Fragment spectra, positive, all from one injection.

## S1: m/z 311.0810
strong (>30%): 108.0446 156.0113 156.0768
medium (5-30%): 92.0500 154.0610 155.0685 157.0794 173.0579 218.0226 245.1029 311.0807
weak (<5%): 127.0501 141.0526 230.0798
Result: Likely Sulfadimethoxine, COc1cc(NS(=O)(=O)c2ccc(N)cc2)nc(OC)n1 (C12H14N4O4S, [M+H]+). Class: Benzene and substituted derivatives. Retention 4.4 min.
Possible structures for C12H14N4O4S [M+H]+ (probability): Sulfadimethoxine, COc1cc(NS(=O)(=O)c2ccc(N)cc2)nc(OC)n1 (0.79); sulphamoprine, COc1cc(OC)nc(NS(=O)(=O)c2ccc(N)cc2)n1 (0.09); Sulfadoxine, COc1ncnc(NS(=O)(=O)c2ccc(N)cc2)c1OC (0.05); other (0.07)
Peak formulas, by exact mass: 311.0807 C12H15N4O4S+ precursor; 245.1029 C12H13N4O2+; 218.0226 C6H8N3O4S+; 156.0768 C6H10N3O2+; 156.0113 C6H6NO2S+; 154.0610 C6H8N3O2+; 108.0446 C6H6NO+; 92.0500 C6H6N+

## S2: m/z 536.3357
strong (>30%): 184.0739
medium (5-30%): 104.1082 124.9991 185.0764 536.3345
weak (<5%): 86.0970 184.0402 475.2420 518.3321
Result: A weak lead: LPC 18:2;O, C26H50NO8P, [M+H]+. Retention 5.6 min.
Peak formulas, by exact mass: 536.3345 C26H51NO8P+ precursor; 184.0402 C11H6NO2+; 124.9991 C2H6O4P+; 86.0970 C5H12N+

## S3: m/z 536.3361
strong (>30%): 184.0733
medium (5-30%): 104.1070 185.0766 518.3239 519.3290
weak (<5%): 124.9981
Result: Likely formula C26H50NO8P ([M+H]+, ion C26H51NO8P+). Class: Glycerophospholipids. Retention 5.8 min.
Peak formulas, by exact mass: 518.3239 C26H49NO7P+; 104.1070 C5H14NO+

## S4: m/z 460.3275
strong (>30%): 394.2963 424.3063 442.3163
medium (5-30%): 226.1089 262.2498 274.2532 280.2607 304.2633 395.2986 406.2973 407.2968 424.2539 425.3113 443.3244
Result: Losses from the precursor: H2O to 442.3163, 2 H2O to 424.3063. Retention 6.2 min.

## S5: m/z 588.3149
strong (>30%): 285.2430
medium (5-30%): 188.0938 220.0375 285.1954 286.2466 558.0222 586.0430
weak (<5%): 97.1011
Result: Best ion formula, uncertain: C25H51NO12P+. A better scan would help confirm this. Retention 6.2 min.
Peak formulas, by exact mass: 285.2430 C17H33O3+; 220.0375 C7H11NO5P+

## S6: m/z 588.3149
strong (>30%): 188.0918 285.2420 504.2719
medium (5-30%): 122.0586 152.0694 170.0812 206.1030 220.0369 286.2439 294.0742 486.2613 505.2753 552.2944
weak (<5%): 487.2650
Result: Likely formula C25H50NO12P ([M+H]+, ion C25H51NO12P+). Class: Glycerophospholipids. Retention 6.3 min.
Peak formulas, by exact mass: 552.2944 C25H47NO10P+; 504.2719 C24H43NO8P+; 486.2613 C24H41NO7P+; 294.0742 C10H17NO7P+; 285.2420 C17H33O3+; 220.0369 C7H11NO5P+; 206.1030 C8H16NO5+; 188.0918 C8H14NO4+; 170.0812 C8H12NO3+

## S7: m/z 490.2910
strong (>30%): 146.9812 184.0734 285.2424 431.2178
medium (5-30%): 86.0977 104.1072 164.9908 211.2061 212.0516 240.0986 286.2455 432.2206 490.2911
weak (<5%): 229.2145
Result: A weak lead: LPC 14:0, C22H46NO7P, [M+Na]+. Retention 6.3 min.
Peak formulas, by exact mass: 490.2911 C22H46NNaO7P+ precursor; 431.2178 C19H37NaO7P+; 285.2424 C17H33O3+; 211.2061 C14H27O+; 146.9812 C2H5NaO4P+; 104.1072 C5H14NO+

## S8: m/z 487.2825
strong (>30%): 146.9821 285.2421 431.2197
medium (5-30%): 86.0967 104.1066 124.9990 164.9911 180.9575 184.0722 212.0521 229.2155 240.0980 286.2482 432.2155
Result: Losses from the precursor: C4H8 to 431.2197. By mass alone: 104.1066 C5H14NO+, 86.0967 C5H12N+. Retention 6.3 min.

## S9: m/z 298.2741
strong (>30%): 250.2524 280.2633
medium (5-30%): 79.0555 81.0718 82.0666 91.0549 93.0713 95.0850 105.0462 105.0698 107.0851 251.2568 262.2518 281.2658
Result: Likely formula C18H35NO2 ([M+H]+, ion C18H36NO2+). Retention 6.4 min.
Peak formulas, by exact mass: 280.2633 C18H34NO+; 250.2524 C17H32N+; 107.0851 C8H11+; 105.0698 C8H9+; 95.0850 C7H11+; 91.0549 C7H7+

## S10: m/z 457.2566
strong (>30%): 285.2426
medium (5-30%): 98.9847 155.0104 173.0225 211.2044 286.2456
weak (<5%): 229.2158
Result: A weak lead: LPG 14:0, C20H41O9P, [M+H]+. Retention 6.5 min.
Peak formulas, by exact mass: 285.2426 C17H33O3+; 155.0104 C3H8O5P+; 98.9847 H4O4P+

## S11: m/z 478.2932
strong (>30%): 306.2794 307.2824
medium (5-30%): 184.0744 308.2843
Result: Tentatively GP-NAE 18:2, CCCCCC=CCC=CCCCCCCCC(=O)NCCOP(=O)(O)OCC(O)CO or a related isomer (C23H44NO7P, [M+H]+). Class: Glycerophospholipids. Retention 6.6 min.
Possible structures for C23H44NO7P [M+H]+ (probability): GP-NAE 18:2, CCCCCC=CCC=CCCCCCCCC(=O)NCCOP(=O)(O)OCC(O)CO (0.58); other (0.42)
Peak formulas, by exact mass: 306.2794 C20H36NO+

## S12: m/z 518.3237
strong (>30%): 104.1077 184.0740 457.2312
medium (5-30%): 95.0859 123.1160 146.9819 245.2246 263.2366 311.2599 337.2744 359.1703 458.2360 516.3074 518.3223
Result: Likely formula C26H48NO7P ([M+H]+, ion C26H49NO7P+). Class: Glycerophospholipids. Retention 6.6 min.
Peak formulas, by exact mass: 518.3223 C26H49NO7P+ precursor; 337.2744 C21H37O3+; 263.2366 C18H31O+; 123.1160 C9H15+; 104.1077 C5H14NO+; 95.0859 C7H11+

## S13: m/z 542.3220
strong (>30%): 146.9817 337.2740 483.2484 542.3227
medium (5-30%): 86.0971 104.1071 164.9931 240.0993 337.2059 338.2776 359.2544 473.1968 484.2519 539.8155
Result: Likely formula C26H50NO7P ([M+Na]+, ion C26H50NNaO7P+). Class: Glycerophospholipids. Retention 6.7 min.
Peak formulas, by exact mass: 483.2484 C23H41NaO7P+; 337.2740 C21H37O3+; 164.9931 C2H7NaO5P+; 146.9817 C2H5NaO4P+; 104.1071 C5H14NO+; 86.0971 C5H12N+

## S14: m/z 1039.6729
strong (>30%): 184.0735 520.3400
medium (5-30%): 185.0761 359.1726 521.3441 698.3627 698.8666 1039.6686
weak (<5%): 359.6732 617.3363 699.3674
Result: Best ion formula, uncertain: C52H101N2O14P2+. Retention 6.8 min.
Peak formulas, by exact mass: 1039.6686 C52H101N2O14P2+ precursor; 698.3627 C28H62NO14P2+; 359.1726 C16H28N2O5P+

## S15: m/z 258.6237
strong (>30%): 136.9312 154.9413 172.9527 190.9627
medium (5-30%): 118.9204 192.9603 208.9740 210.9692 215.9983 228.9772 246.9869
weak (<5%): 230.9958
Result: Likely inorganic or metal-containing ion. Retention 6.8 min.

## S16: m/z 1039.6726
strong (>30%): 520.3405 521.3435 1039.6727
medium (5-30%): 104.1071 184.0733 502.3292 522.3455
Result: Best ion formula, uncertain: C52H101N2O14P2+. Much of the strong signal is not assigned to this ion. Retention 6.8 min.

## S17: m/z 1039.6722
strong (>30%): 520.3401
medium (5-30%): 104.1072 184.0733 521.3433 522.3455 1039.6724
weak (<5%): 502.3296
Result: Best ion formula, uncertain: C52H101N2O14P2+. Much of the strong signal is not assigned to this ion. Retention 6.9 min.

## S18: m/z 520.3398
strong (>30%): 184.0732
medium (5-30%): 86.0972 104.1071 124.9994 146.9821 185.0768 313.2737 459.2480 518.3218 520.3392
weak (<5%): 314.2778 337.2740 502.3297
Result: A weak lead: LPC 18:2, C26H50NO7P, [M+H]+. Retention 6.9 min.
Peak formulas, by exact mass: 520.3392 C26H51NO7P+ precursor; 502.3297 C26H49NO6P+; 313.2737 C19H37O3+; 124.9994 C2H6O4P+; 104.1071 C5H14NO+; 86.0972 C5H12N+

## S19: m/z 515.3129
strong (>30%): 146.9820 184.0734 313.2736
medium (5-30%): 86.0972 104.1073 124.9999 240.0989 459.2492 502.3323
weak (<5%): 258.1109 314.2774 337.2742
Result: Losses from the precursor: C4H8 to 459.2492. By mass alone: 104.1073 C5H14NO+. Often a marker: 104.1073 (choline); isomers are possible. Retention 6.9 min.

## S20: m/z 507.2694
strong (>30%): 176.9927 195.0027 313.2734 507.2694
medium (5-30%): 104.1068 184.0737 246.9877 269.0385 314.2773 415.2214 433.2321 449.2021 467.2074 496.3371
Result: Likely the lipid LPG 16:0 (C22H45O9P, [M+Na]+). Retention 7.1 min.
Peak formulas, by exact mass: 507.2694 C22H45NaO9P+ precursor; 433.2321 C19H39NaO7P+; 415.2214 C19H37NaO6P+; 313.2734 C19H37O3+; 195.0027 C3H9NaO6P+; 176.9927 C3H7NaO5P+

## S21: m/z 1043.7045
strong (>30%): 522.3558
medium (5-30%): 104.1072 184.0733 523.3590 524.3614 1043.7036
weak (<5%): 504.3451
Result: Ion formula C52H105N2O14P2+; adduct and structure open. Much of the strong signal is not assigned to this ion. Retention 7.2 min.

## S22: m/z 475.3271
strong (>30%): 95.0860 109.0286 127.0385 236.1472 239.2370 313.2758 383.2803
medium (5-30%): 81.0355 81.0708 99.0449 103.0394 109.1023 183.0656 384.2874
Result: By mass alone: 109.0286 C6H5O2+, 103.0394 C4H7O3+, 95.0860 C7H11+. Retention 7.5 min.

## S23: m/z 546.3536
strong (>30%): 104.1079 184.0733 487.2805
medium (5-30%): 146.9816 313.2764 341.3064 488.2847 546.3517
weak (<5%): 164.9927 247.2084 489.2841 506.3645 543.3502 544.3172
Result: A weak lead: LPC 18:0, C26H54NO7P, [M+Na]+. Retention 7.7 min.
Peak formulas, by exact mass: 546.3517 C26H54NNaO7P+ precursor; 487.2805 C23H45NaO7P+; 341.3064 C21H41O3+; 146.9816 C2H5NaO4P+; 104.1079 C5H14NO+

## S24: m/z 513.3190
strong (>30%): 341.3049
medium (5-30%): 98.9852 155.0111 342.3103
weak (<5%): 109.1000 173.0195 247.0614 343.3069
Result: Likely the lipid LPG 18:0 (C24H49O9P, [M+H]+). Retention 7.9 min.
Peak formulas, by exact mass: 341.3049 C21H41O3+; 155.0111 C3H8O5P+; 98.9852 H4O4P+

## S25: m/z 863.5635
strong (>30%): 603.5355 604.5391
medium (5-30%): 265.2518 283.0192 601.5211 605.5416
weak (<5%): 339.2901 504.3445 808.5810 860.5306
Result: Likely formula C45H83O13P ([M+H]+, ion C45H84O13P+). Class: Glycerophospholipids. Retention 8.1 min.
Peak formulas, by exact mass: 603.5355 C39H71O4+; 601.5211 C39H69O4+; 265.2518 C18H33O+

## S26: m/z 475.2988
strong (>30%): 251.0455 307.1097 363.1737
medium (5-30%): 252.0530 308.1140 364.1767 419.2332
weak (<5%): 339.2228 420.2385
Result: Likely formula C28H43O4P ([M+H]+, ion C28H44O4P+). Class: Organic phosphoric acids and derivatives. Retention 8.3 min.
Possible structures for C28H43O4P [M+H]+ (probability): bis(2,4-ditert-butylphenyl) hydrogen phosphate, CC(C)(C)c1ccc(OP(=O)(O)Oc2ccc(C(C)(C)C)cc2C(C)(C)C)c(C(C)(C)C)c1 (0.30); bis(2,6-ditert-butylphenyl) hydrogen phosphate, CC(C)(C)c1cccc(C(C)(C)C)c1OP(=O)(O)Oc1c(C(C)(C)C)cccc1C(C)(C)C (0.07); CC(C)(C)CC(C)(C)c1ccc(OP(=O)(O)Oc2ccc(C(C)(C)CC(C)(C)C)cc2)cc1 (0.04); bis(3,5-ditert-butylphenyl) hydrogen phosphate, CC(C)(C)c1cc(OP(=O)(O)Oc2cc(C(C)(C)C)cc(C(C)(C)C)c2)cc(C(C)(C)C)c1 (0.03); other (0.56)
Peak formulas, by exact mass: 363.1737 C20H28O4P+; 307.1097 C16H20O4P+

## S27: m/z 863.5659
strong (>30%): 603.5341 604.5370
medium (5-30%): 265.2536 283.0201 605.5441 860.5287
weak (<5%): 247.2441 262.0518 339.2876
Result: Likely formula C45H83O13P ([M+H]+, ion C45H84O13P+). Retention 8.4 min.
Peak formulas, by exact mass: 603.5341 C39H71O4+; 265.2536 C18H33O+

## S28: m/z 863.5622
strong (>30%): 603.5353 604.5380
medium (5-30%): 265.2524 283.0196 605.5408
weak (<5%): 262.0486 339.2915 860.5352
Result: Likely formula C45H83O13P ([M+H]+, ion C45H84O13P+). Class: Glycerophospholipids. Retention 8.4 min.
Peak formulas, by exact mass: 603.5353 C39H71O4+; 265.2524 C18H33O+

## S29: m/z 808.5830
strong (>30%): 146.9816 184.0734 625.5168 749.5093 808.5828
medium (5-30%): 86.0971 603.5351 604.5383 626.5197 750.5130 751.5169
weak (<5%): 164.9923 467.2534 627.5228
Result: Likely formula C44H84NO8P ([M+Na]+, ion C44H84NNaO8P+). Class: Glycerophospholipids. Retention 8.6 min.
Peak formulas, by exact mass: 808.5828 C44H84NNaO8P+ precursor; 749.5093 C41H75NaO8P+; 467.2534 C23H41NaO6P+; 164.9923 C2H7NaO5P+; 146.9816 C2H5NaO4P+; 86.0971 C5H12N+

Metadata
Source given for the study: food metagenome
Mass spectrometer: maXis
Preparation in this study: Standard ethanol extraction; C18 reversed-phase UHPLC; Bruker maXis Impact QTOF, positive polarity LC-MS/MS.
Sample: extract: ethanol; method: C18 RP-UHPLC, positive mode, maXis Impact
Study: GFOP - Food - Plate11 grain nut
Accession: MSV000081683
